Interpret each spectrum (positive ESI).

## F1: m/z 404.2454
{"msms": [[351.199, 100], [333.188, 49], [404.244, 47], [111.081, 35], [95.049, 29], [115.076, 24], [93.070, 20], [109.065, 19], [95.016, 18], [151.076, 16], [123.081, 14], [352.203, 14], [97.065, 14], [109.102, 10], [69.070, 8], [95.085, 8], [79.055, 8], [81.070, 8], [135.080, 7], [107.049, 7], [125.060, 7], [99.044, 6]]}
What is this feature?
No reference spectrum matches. Ranked ion formulas (unconfirmed): C20H38NO5S+ 0.72. Top candidate: [M+H]+ of C20H37NO5S. Under C20H38NO5S+: peaks explained: 351.199 C20H31O3S+, 333.188 C20H29O2S+, 151.076 C9H11O2+, 135.080 C9H11O+, 125.060 C7H9O2+, 123.081 C8H11O+, 115.076 C6H11O2+, 111.081 C7H11O+, 109.102 C8H13+, 109.065 C7H9O+, 107.049 C7H7O+, 99.044 C5H7O2+, 97.065 C6H9O+, 95.085 C7H11+, 95.049 C6H7O+, 95.016 C2H7O2S+, 93.070 C7H9+, 81.070 C6H9+, 79.055 C6H7+, 69.070 C5H9+. Eluted at 124 s.

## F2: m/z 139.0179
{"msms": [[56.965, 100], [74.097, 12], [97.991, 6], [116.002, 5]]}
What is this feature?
Reads as inorganic or metal-containing ion. Eluted at 124 s.

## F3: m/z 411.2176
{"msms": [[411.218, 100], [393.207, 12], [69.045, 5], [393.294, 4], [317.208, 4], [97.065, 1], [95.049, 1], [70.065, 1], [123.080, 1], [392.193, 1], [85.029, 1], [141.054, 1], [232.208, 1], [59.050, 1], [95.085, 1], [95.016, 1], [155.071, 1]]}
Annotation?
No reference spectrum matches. Ranked ion formulas (unconfirmed): C18H31N6O3S+ 0.11. Losses from the precursor: H2O to 393.207. Low-mass fragments fit 155.071 C8H11O3+, 97.065 C6H9O+, 95.085 C7H11+, 95.049 C6H7O+, 85.029 C4H5O2+, 70.065 C4H8N+, 69.045 C3H5N2+, 59.050 C3H7O+. Eluted at 124 s.

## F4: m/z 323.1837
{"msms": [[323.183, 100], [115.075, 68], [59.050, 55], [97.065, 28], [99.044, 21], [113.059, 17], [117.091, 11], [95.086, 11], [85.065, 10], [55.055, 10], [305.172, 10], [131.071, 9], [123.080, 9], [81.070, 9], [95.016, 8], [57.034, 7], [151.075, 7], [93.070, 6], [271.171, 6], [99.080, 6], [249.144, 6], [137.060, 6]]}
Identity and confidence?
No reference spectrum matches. Ranked ion formulas (unconfirmed): C18H27O5+ 0.70. Under C18H27O5+: fragments: 151.075 C9H11O2+, 137.060 C8H9O2+, 131.071 C6H11O3+, 123.080 C8H11O+, 117.091 C6H13O2+, 115.075 C6H11O2+, 113.059 C6H9O2+, 99.080 C6H11O+, 99.044 C5H7O2+, 97.065 C6H9O+, 95.086 C7H11+, 93.070 C7H9+, 85.065 C5H9O+, 81.070 C6H9+, 59.050 C3H7O+, 57.034 C3H5O+, 55.055 C4H7+. Eluted at 125 s.

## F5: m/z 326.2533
{"msms": [[59.050, 100, "C3H7O+"], [117.091, 34, "C6H13O2+"], [309.227, 13, "C15H33O6+ (loss of NH3)"], [175.133, 10, "C9H19O3+"], [95.016, 8], [57.034, 8, "C3H5O+"]]}
Identity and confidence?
Tentatively PPG (5), CC(O)COC(C)COC(C)COC(C)COC(C)CO (C15H32O6, [M+NH4]+). Eluted at 125 s.
Candidates for C15H32O6 [M+NH4]+, with the chance of each: PPG (5), CC(O)COC(C)COC(C)COC(C)COC(C)CO (0.70); OCCCOCCCOCCCOCCCOCCCO (0.09); CC(O)COCC(C)OC(C)COCC(C)OC(C)CO (0.03); other (0.18)

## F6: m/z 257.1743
{"msms": [[95.016, 100], [81.070, 63, "C6H9+"], [95.086, 60, "C7H11+"], [123.080, 45, "C8H11O+"], [121.101, 38, "C9H13+"], [147.047, 36], [93.070, 32, "C7H9+"], [67.055, 30, "C5H7+"], [79.054, 29, "C6H7+"], [69.070, 29, "C5H9+"], [77.006, 28], [239.238, 27], [107.086, 27, "C8H11+"], [239.147, 26], [57.070, 25, "C4H9+"], [113.060, 24, "C6H9O2+"], [83.086, 15, "C6H11+"], [223.170, 15], [85.065, 14, "C5H9O+"], [239.166, 13], [111.044, 13, "C6H7O2+"], [71.086, 13, "C5H11+"]]}
What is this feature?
Composition C14H25O4+; not identified further. Eluted at 127 s.

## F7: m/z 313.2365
{"msms": [[279.231, 100], [95.086, 77, "C7H11+"], [81.070, 67, "C6H9+"], [95.049, 64, "C6H7O+"], [99.044, 53, "C5H7O2+"], [67.055, 50, "C5H7+"], [93.070, 45, "C7H9+"], [109.101, 41, "C8H13+"], [97.065, 40, "C6H9O+"], [69.070, 38, "C5H9+"], [115.076, 36, "C6H11O2+"], [123.081, 34, "C8H11O+"], [248.901, 31], [71.050, 28, "C4H7O+"], [57.070, 28, "C4H9+"], [55.055, 27, "C4H7+"], [83.086, 27, "C6H11+"], [121.101, 27, "C9H13+"], [105.070, 26, "C8H9+"], [277.216, 26, "C18H29O2+ (loss of 2 H2O)"], [79.054, 24, "C6H7+"], [107.086, 24, "C8H11+"]]}
Identity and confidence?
Composition C18H33O4+; not identified further. Eluted at 127 s.

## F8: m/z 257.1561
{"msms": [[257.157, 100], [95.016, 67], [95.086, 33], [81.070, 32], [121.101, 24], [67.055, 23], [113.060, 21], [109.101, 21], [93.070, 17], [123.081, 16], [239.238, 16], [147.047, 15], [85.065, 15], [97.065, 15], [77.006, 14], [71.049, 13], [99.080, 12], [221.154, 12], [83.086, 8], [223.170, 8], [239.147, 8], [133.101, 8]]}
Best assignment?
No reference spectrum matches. Ranked ion formulas (unconfirmed): C14H25O2S+ 0.86. Under C14H25O2S+: main product ions: 239.147 C14H23OS+, 223.170 C14H23O2+, 221.154 C14H21O2+, 147.047 C6H11O2S+, 133.101 C10H13+, 123.081 C8H11O+, 121.101 C9H13+, 113.060 C6H9O2+, 109.101 C8H13+, 99.080 C6H11O+, 97.065 C6H9O+, 95.086 C7H11+, 95.016 C2H7O2S+, 93.070 C7H9+, 85.065 C5H9O+, 83.086 C6H11+, 81.070 C6H9+, 77.006 C2H5OS+, 71.049 C4H7O+, 67.055 C5H7+. Losses from the precursor: H2O to 239.147, H2S to 223.170. Eluted at 128 s.

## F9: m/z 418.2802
{"msms": [[236.149, 100, "C10H22NO5+"], [418.281, 97, "precursor"], [400.271, 23, "C21H38NO6+ (loss of H2O)"], [97.065, 16, "C6H9O+"], [149.023, 10, "C8H5O3+"], [71.086, 9, "C5H11+"], [123.080, 8, "C8H11O+"], [58.066, 7, "C3H8N+"], [101.060, 6, "C5H9O2+"], [95.016, 6], [57.070, 6, "C4H9+"], [190.143, 5, "C9H20NO3+"], [137.096, 5, "C9H13O+"], [59.074, 5], [95.086, 5, "C7H11+"], [81.070, 5, "C6H9+"], [85.101, 5, "C6H13+"], [121.102, 5], [113.060, 5, "C6H9O2+"], [111.081, 4, "C7H11O+"], [89.886, 4], [115.075, 4, "C6H11O2+"]]}
What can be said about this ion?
Tentative composition C21H40NO7+. Eluted at 128 s.

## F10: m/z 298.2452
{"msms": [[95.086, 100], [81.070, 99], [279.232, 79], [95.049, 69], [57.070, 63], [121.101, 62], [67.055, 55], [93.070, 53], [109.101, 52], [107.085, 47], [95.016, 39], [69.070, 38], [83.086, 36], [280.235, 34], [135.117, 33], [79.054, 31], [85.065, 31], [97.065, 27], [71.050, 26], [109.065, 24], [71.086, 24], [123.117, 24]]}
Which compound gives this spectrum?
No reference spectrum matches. No confident formula. Low-mass fragments fit 97.065 C6H9O+, 95.086 C7H11+, 95.049 C6H7O+, 93.070 C7H9+, 85.065 C5H9O+, 83.086 C6H11+, 81.070 C6H9+, 79.054 C6H7+, 71.086 C5H11+, 71.050 C4H7O+, 69.070 C5H9+, 67.055 C5H7+, 57.070 C4H9+. Eluted at 128 s.

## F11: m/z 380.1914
{"msms": [[69.034, 100, "C4H5O+"], [155.071, 59, "C8H11O3+"], [87.044, 42, "C4H7O2+"], [173.081, 24, "C8H13O4+"], [191.092, 13, "C8H15O5+"], [99.044, 10, "C5H7O2+"], [259.118, 9, "C12H19O6+"], [105.055, 9, "C4H9O3+"], [95.049, 8, "C6H7O+"], [95.016, 6], [277.130, 5], [97.065, 5, "C6H9O+"], [85.029, 5, "C4H5O2+"], [95.086, 4, "C7H11+"]]}
What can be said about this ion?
Tentatively CC(O)CC(=O)OC(C)CC(=O)OC(C)CC(=O)OC(C)CC(=O)O (C16H26O9, [M+NH4]+). Eluted at 129 s.
Candidates for C16H26O9 [M+NH4]+, with the chance of each: CC(O)CC(=O)OC(C)CC(=O)OC(C)CC(=O)OC(C)CC(=O)O (0.55); CCC(O)C(=O)OC(CC)C(=O)OC(CC)C(=O)OC(CC)C(=O)O (0.05); other (0.40)

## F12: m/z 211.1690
{"msms": [[95.086, 100, "C7H11+"], [81.070, 87, "C6H9+"], [109.101, 57, "C8H13+"], [71.049, 55, "C4H7O+"], [83.086, 51, "C6H11+"], [151.112, 51, "C10H15O+ (loss of C3H8O)"], [107.085, 50, "C8H11+"], [67.055, 47, "C5H7+"], [149.060, 46], [93.070, 44, "C7H9+"], [211.169, 44, "precursor"], [175.148, 43, "C13H19+ (loss of 2 H2O)"], [69.070, 38, "C5H9+"], [133.101, 37, "C10H13+ (loss of C3H10O2)"], [193.122, 36], [85.065, 36, "C5H9O+"], [57.070, 36, "C4H9+"], [135.117, 35, "C10H15+ (loss of C3H8O2)"], [111.080, 33, "C7H11O+"], [97.065, 32, "C6H9O+"], [147.117, 32, "C11H15+ (loss of C2H8O2)"], [121.101, 31, "C9H13+ (loss of C4H10O2)"]]}
What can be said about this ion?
Probably FA 13:1;O, C13H24O3, as [M+H-H2O]+. Eluted at 129 s.

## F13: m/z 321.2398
{"msms": [[321.240, 100, "precursor"], [97.065, 13, "C6H9O+"], [95.086, 12, "C7H11+"], [285.187, 9], [101.060, 7, "C5H9O2+"], [85.065, 7, "C5H9O+"], [123.080, 7, "C8H11O+"], [113.060, 6, "C6H9O2+"], [99.044, 6, "C5H7O2+"], [55.055, 4, "C4H7+"], [67.055, 4, "C5H7+"], [286.189, 4], [115.076, 3, "C6H11O2+"], [109.101, 3, "C8H13+"], [71.049, 3, "C4H7O+"], [119.086, 3, "C9H11+"], [81.070, 3, "C6H9+"], [111.080, 3, "C7H11O+"], [99.080, 3, "C6H11O+"], [95.016, 3], [121.101, 3, "C9H13+"], [93.070, 3, "C7H9+"]]}
Annotation?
Tentative composition C18H34NaO3+. This spectrum alone may not be enough to confirm it. Eluted at 129 s.
Candidates for C18H34O3 [M+Na]+, with the chance of each: FA 18:1+1O, CCCCCCCCC1OC1CCCCCCCC(=O)O (0.13); other (0.87)

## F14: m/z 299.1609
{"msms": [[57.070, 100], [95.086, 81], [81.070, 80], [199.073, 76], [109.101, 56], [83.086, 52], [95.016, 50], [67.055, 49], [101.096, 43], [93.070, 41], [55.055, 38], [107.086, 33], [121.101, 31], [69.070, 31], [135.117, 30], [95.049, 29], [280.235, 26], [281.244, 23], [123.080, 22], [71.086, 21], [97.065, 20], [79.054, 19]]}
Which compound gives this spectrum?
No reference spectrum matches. Ranked ion formulas (unconfirmed): C12H28O6P+ 0.11. Low-mass fragments fit 135.117 C10H15+, 123.080 C8H11O+, 121.101 C9H13+, 109.101 C8H13+, 107.086 C8H11+, 101.096 C6H13O+, 97.065 C6H9O+, 95.086 C7H11+, 95.049 C6H7O+, 93.070 C7H9+, 83.086 C6H11+, 81.070 C6H9+, 79.054 C6H7+, 71.086 C5H11+, 69.070 C5H9+, 67.055 C5H7+, 57.070 C4H9+, 55.055 C4H7+. Eluted at 130 s.

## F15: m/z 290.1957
{"msms": [[228.232, 100], [95.086, 45, "C7H11+"], [88.076, 45, "C4H10NO+"], [242.249, 45], [81.070, 33, "C6H9+"], [118.086, 31, "C5H12NO2+"], [272.259, 28], [175.002, 26], [83.086, 25, "C6H11+"], [93.070, 24, "C7H9+"], [123.081, 23, "C8H11O+"], [271.172, 20], [97.065, 20, "C6H9O+"], [67.055, 19, "C5H7+"], [121.101, 18, "C9H13+"], [113.060, 16, "C6H9O2+"], [85.065, 11, "C5H9O+"], [57.070, 11, "C4H9+"], [101.060, 11, "C5H9O2+"], [237.149, 11, "C14H21O3+ (loss of 2 H2O + NH3)"], [69.070, 11, "C5H9+"], [95.049, 10, "C6H7O+"]]}
Annotation?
Tentative composition C14H28NO5+. Eluted at 130 s.

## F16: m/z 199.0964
{"msms": [[199.097, 100, "precursor"], [59.050, 83, "C3H7O+"], [141.055, 64, "C7H9O3+ (loss of C3H6O)"], [109.029, 24, "C6H5O2+ (loss of C4H10O2)"], [129.979, 17], [74.097, 15], [81.070, 14, "C6H9+"], [81.034, 14, "C5H5O+"], [128.951, 13], [95.049, 12, "C6H7O+"], [97.065, 11, "C6H9O+"], [85.065, 11, "C5H9O+"], [121.101, 10, "C9H13+ (loss of CH2O4)"], [140.047, 9, "C7H8O3+•"], [146.961, 9], [95.086, 9, "C7H11+"], [107.086, 9, "C8H11+ (loss of C2H4O4)"], [67.055, 9, "C5H7+"], [123.081, 8, "C8H11O+ (loss of C2H4O3)"], [125.003, 8], [57.070, 8, "C4H9+"], [147.989, 8]]}
Annotation?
Ion C10H15O4+, likely [M+H]+ of C10H14O4; structure open. Eluted at 130 s.

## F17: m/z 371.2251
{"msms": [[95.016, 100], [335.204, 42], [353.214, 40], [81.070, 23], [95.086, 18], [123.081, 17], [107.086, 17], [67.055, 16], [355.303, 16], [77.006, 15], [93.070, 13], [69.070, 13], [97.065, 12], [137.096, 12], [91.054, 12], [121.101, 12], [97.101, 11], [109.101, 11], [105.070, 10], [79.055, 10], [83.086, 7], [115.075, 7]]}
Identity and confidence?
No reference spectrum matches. Ranked ion formulas (unconfirmed): C20H35O4S+ 0.75. Under C20H35O4S+: fragment formulas: 353.214 C20H33O3S+, 335.204 C20H31O2S+, 137.096 C9H13O+, 123.081 C8H11O+, 121.101 C9H13+, 115.075 C6H11O2+, 109.101 C8H13+, 107.086 C8H11+, 105.070 C8H9+, 97.101 C7H13+, 97.065 C6H9O+, 95.086 C7H11+, 95.016 C2H7O2S+, 93.070 C7H9+, 91.054 C7H7+, 83.086 C6H11+, 81.070 C6H9+, 79.055 C6H7+, 77.006 C2H5OS+, 69.070 C5H9+, 67.055 C5H7+. Losses from the precursor: H2O to 353.214, 2 H2O to 335.204. Eluted at 132 s.

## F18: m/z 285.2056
{"msms": [[95.016, 100], [95.086, 95, "C7H11+"], [81.070, 81, "C6H9+"], [251.201, 69], [109.102, 60, "C8H13+"], [67.055, 60, "C5H7+"], [93.070, 46, "C7H9+"], [121.101, 45, "C9H13+"], [107.086, 38, "C8H11+"], [69.070, 36, "C5H9+"], [71.049, 36, "C4H7O+"], [83.086, 33, "C6H11+"], [97.065, 33, "C6H9O+"], [123.081, 31, "C8H11O+"], [57.070, 31, "C4H9+"], [95.049, 30, "C6H7O+"], [119.086, 28, "C9H11+"], [81.034, 26, "C5H5O+"], [135.117, 26, "C10H15+"], [109.065, 26, "C7H9O+"], [55.055, 25, "C4H7+"], [123.117, 25, "C9H15+"]]}
What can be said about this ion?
Composition C16H29O4+; not identified further. Eluted at 132 s.

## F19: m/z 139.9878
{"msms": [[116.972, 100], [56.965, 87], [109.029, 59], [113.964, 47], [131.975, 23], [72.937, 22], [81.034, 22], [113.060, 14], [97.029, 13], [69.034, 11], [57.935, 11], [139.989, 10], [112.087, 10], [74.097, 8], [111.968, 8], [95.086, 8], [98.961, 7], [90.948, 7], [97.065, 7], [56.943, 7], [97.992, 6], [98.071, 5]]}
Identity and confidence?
Reads as inorganic or metal-containing ion. A better scan would help confirm this. Eluted at 133 s.

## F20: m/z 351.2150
{"msms": [[351.215, 100, "precursor"], [101.060, 30, "C5H9O2+"], [333.203, 13], [95.086, 13, "C7H11+"], [263.162, 10], [81.070, 10, "C6H9+"], [87.044, 8, "C4H7O2+"], [69.070, 5, "C5H9+"], [109.101, 5, "C8H13+"], [95.016, 5], [55.055, 4, "C4H7+"], [79.054, 4, "C6H7+"], [59.050, 4, "C3H7O+"], [111.080, 3, "C7H11O+"], [125.021, 3], [115.076, 3, "C6H11O2+"], [85.066, 3, "C5H9O+"], [93.070, 3, "C7H9+"], [67.055, 3, "C5H7+"], [109.065, 3, "C7H9O+"], [297.189, 3], [123.042, 3]]}
Identity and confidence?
Tentative composition C20H31O5+. This spectrum alone may not be enough to confirm it. Eluted at 133 s.

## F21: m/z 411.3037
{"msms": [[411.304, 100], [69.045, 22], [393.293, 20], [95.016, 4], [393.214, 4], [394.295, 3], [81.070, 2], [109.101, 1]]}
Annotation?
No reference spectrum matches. Ranked ion formulas (unconfirmed): C23H43N2O2S+ 0.43. Losses from the precursor: H2O to 393.293. Low-mass fragments fit 109.101 C8H13+, 81.070 C6H9+, 69.045 C3H5N2+. Eluted at 134 s.

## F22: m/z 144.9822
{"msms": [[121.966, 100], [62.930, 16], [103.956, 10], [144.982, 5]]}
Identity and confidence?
Reads as inorganic or metal-containing ion. Eluted at 134 s.

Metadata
Species: Rattus norvegicus
Instrument: maXis
Material: feces
Method: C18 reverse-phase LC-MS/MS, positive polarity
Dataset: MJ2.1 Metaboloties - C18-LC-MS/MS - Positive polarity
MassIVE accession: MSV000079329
